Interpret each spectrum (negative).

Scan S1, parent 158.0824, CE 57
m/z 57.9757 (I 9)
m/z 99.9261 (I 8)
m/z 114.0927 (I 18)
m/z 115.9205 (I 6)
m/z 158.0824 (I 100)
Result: Ion C7H12NO3-, likely [M-H]- of C7H13NO3; structure open. Retention 394 s.

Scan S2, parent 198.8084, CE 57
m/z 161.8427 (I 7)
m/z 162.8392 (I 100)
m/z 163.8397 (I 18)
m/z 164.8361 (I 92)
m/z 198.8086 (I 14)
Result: Reads as inorganic or metal-containing ion. Retention 397 s.

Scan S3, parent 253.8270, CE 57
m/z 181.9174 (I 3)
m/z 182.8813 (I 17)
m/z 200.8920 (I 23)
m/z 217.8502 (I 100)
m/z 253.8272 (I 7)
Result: Reads as inorganic or metal-containing ion. Retention 397 s.

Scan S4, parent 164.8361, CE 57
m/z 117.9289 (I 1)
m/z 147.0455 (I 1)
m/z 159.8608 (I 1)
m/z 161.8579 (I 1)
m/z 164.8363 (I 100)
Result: Reads as inorganic or metal-containing ion. Retention 398 s.

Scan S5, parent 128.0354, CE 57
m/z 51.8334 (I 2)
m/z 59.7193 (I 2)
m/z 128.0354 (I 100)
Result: Ion formula C5H6NO3-; adduct and structure open. A better scan would help confirm this. Retention 398 s.

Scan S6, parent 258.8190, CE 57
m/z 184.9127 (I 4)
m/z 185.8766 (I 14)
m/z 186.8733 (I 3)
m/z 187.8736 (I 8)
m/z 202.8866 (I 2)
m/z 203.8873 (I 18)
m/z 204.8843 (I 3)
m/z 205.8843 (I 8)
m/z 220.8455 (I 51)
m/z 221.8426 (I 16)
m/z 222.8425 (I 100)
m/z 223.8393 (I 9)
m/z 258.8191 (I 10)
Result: Reads as inorganic or metal-containing ion. Retention 398 s.

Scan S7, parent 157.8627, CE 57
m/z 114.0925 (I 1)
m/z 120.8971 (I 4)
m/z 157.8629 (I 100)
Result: Reads as inorganic or metal-containing ion. A better scan would help confirm this. Retention 398 s.

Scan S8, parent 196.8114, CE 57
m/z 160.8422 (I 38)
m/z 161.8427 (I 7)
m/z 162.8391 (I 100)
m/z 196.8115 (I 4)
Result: Reads as inorganic or metal-containing ion. Retention 399 s.

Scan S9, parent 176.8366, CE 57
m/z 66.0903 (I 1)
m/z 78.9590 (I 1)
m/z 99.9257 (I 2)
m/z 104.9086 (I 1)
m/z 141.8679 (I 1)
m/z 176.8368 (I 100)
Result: Reads as inorganic or metal-containing ion. Retention 399 s.

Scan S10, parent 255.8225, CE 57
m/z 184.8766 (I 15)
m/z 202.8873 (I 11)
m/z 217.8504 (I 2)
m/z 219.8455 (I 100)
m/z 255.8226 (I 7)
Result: Reads as inorganic or metal-containing ion. Retention 400 s.

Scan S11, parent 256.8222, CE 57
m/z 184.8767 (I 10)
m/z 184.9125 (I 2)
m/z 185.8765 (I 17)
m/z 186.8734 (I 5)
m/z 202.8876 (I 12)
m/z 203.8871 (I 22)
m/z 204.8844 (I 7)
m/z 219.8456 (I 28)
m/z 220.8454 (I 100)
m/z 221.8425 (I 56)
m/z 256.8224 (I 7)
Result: Reads as inorganic or metal-containing ion. Retention 400 s.

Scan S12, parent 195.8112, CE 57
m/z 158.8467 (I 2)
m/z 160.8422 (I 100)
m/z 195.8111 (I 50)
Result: Reads as inorganic or metal-containing ion. A better scan would help confirm this. Retention 400 s.

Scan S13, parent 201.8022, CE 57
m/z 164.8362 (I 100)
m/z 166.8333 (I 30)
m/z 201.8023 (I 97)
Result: Reads as inorganic or metal-containing ion. A better scan would help confirm this. Retention 401 s.

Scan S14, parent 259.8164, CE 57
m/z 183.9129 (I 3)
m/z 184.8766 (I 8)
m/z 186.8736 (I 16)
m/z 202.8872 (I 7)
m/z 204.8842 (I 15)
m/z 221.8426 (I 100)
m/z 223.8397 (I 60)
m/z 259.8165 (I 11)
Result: Reads as inorganic or metal-containing ion. Retention 401 s.

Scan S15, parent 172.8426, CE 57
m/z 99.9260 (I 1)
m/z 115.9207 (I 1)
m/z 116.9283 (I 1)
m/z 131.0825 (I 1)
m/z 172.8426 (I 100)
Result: Reads as inorganic or metal-containing ion. Retention 401 s.

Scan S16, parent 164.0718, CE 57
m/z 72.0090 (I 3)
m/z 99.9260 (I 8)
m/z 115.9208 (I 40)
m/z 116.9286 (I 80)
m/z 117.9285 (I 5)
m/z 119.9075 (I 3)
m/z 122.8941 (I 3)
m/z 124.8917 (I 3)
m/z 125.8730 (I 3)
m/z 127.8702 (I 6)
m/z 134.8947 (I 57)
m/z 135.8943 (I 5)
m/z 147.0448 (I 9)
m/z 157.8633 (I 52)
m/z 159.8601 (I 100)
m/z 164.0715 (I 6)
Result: Ion formula C9H10NO2-; adduct and structure open. Much of the strong signal is not assigned to this ion. The spectrum may be mixed. Retention 402 s.

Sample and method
Source given for the study: Eggerthella lenta
Mass spectrometer: Thermo Q Exactive HF hybrid Orbitrap
Sample: chromatography: HILIC; ACQUITY UPLC BEH Amide (150 x 2.1mm,1.7um); time point: TP3; sample: R_2243_TP3i_3; material: Bacterial culture supernatant; strain: 2243
Study: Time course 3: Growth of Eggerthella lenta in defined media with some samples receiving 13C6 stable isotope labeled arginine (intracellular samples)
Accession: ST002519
